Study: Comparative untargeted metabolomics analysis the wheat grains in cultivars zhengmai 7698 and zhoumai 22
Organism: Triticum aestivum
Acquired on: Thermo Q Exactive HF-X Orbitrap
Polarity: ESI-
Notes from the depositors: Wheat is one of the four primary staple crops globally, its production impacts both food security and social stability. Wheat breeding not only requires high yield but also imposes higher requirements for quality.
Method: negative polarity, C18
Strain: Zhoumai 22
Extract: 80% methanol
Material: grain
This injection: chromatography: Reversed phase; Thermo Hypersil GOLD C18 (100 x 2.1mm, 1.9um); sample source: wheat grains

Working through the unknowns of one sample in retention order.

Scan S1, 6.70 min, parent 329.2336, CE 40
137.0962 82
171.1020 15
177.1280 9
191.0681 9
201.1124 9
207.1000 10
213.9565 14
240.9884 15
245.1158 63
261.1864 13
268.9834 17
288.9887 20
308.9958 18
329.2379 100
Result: Formula: undetermined. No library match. The spectrum may be mixed.

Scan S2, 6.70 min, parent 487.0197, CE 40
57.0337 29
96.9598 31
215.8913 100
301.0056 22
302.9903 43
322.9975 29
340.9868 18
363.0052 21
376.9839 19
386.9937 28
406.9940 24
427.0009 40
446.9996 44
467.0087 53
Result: Formula: undetermined. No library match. The spectrum may be mixed.

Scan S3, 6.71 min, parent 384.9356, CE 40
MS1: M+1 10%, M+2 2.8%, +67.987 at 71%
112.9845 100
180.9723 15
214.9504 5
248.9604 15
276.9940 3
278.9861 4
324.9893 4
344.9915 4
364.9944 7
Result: Reads as salt cluster ion (C6O6F9Na2-). (p = 0.96)

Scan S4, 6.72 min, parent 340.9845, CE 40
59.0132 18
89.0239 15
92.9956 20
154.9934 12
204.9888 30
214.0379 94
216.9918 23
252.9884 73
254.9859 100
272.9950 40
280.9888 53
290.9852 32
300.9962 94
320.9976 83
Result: Formula: undetermined. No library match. The spectrum may be mixed.

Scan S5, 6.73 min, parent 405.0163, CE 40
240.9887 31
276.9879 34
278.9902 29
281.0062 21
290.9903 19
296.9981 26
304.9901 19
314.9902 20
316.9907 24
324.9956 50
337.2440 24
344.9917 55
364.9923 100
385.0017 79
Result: Losses from the precursor: C2H4O2 to 344.9917. Formula: undetermined. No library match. The spectrum may be mixed.

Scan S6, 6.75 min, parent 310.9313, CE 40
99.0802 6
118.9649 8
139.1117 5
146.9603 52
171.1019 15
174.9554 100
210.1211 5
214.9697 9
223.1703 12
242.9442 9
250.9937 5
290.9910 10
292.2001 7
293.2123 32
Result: Reads as inorganic or metal-containing ion. A better scan would help confirm this. (p = 0.78) The spectrum may be mixed.

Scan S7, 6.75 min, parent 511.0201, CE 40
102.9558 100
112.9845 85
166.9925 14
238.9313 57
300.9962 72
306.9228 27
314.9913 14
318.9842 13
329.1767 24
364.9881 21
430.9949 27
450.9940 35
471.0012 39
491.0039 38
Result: Reads as inorganic or metal-containing ion. (p = 0.80) The spectrum may be mixed.

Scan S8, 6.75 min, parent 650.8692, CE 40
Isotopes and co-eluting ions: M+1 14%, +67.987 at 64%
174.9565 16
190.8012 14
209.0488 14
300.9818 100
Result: Reads as inorganic or metal-containing ion. (p = 0.65)

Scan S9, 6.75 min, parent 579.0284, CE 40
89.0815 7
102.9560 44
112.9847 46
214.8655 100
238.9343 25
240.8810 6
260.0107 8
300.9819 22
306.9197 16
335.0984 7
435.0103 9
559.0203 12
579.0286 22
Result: Reads as inorganic or metal-containing ion. (p = 0.65) The spectrum may be mixed.

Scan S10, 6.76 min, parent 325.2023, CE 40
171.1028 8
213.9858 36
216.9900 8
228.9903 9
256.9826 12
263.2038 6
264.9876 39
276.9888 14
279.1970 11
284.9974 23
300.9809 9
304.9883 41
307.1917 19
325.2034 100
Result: Formula: undetermined. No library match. The spectrum may be mixed.

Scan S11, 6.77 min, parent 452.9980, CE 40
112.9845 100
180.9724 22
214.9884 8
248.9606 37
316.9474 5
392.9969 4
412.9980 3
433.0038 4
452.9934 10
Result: Reads as inorganic or metal-containing ion. (p = 0.80) The spectrum may be mixed.

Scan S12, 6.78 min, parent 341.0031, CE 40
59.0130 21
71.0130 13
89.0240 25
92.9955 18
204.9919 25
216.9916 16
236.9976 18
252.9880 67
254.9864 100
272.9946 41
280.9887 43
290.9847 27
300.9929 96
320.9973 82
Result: Formula: undetermined. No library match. The spectrum may be mixed.

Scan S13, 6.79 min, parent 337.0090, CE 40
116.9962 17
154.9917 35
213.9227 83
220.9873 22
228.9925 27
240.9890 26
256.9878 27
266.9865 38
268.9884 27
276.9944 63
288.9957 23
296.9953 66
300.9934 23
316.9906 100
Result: Reads as metal adduct ion. (p = 0.53) The spectrum may be mixed.

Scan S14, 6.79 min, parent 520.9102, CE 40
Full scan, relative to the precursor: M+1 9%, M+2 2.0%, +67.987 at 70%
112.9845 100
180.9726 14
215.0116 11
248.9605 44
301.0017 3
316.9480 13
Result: Reads as inorganic or metal-containing ion. (p = 0.80)

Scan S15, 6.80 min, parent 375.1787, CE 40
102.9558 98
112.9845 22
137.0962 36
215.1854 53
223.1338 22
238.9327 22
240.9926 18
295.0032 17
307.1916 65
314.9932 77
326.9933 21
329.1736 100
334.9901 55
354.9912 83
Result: Ion formula probably C19H28NaO6-. Another ion of the same compound would help confirm this. Much of the strong signal is not assigned to this ion. The spectrum may be mixed.

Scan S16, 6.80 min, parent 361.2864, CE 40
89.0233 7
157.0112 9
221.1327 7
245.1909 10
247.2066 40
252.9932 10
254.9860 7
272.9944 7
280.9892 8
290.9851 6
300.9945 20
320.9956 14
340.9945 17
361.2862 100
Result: Formula: undetermined. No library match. The spectrum may be mixed.

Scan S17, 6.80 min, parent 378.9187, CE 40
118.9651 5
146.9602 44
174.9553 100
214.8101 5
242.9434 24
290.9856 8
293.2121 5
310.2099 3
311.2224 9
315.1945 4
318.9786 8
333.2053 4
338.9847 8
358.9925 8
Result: Reads as inorganic or metal-containing ion. (p = 0.80) The spectrum may be mixed.

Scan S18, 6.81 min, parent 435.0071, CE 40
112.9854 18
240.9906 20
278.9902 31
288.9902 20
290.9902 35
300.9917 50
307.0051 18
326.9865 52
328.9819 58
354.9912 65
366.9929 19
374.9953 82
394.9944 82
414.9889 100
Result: Ion formula probably C14H10F7N2O2S2-. A better scan would help confirm this. (p = 0.72) The spectrum may be mixed.
Peak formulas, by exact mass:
- 240.9906 = C6H4F7S-
- 288.9902 = C10H4F7S-
- 307.0051 = C12H3F6NO2-•
- 326.9865 = C10H7F4N2O2S2-

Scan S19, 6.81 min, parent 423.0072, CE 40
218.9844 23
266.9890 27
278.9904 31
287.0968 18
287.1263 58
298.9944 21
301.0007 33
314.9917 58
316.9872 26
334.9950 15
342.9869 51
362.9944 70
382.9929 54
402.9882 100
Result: Reads as inorganic or metal-containing ion. A better scan would help confirm this. (p = 0.78) The spectrum may be mixed.

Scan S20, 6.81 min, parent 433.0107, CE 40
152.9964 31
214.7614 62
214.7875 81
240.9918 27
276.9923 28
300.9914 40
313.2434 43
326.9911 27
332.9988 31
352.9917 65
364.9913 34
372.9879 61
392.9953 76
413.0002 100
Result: Losses from the precursor: C2H4O2 to 372.9879. Formula: undetermined. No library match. The spectrum may be mixed.

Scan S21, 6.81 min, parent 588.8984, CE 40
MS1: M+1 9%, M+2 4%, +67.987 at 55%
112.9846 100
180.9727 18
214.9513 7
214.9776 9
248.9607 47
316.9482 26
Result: Reads as inorganic or metal-containing ion. (p = 0.80)

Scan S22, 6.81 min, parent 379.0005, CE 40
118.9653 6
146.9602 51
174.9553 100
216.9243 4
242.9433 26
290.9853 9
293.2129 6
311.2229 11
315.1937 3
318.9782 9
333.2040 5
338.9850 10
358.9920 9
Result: Reads as inorganic or metal-containing ion. (p = 0.80) The spectrum may be mixed.

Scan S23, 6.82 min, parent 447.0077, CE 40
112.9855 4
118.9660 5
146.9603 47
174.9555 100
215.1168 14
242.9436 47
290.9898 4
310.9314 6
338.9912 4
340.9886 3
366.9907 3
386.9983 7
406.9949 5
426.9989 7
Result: Reads as inorganic or metal-containing ion. (p = 0.80) The spectrum may be mixed.

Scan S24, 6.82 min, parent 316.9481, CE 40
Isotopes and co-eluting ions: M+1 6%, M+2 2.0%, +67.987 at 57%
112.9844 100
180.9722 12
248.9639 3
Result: Reads as inorganic or metal-containing ion. (p = 0.80)

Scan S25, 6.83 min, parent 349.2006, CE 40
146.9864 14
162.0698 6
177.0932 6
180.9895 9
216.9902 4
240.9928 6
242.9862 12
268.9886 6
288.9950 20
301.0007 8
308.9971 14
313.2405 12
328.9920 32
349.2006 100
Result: Ion formula probably C20H29O5-. The spectrum may be mixed.

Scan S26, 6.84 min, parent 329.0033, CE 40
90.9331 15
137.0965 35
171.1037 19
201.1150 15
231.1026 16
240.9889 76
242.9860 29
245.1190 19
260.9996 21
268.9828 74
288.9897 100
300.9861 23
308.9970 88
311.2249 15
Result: Formula: undetermined. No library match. The spectrum may be mixed.

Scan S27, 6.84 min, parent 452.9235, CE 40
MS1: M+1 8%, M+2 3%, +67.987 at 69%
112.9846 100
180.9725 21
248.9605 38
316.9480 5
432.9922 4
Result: Reads as inorganic or metal-containing ion. (p = 0.80)

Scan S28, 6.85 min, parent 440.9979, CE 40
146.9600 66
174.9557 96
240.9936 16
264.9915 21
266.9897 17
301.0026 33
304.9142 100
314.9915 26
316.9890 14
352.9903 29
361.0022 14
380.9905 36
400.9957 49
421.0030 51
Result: Reads as inorganic or metal-containing ion. A better scan would help confirm this. (p = 0.78) The spectrum may be mixed.

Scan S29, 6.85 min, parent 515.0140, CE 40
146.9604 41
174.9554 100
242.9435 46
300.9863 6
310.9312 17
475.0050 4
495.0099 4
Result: Reads as inorganic or metal-containing ion. (p = 0.80) The spectrum may be mixed.
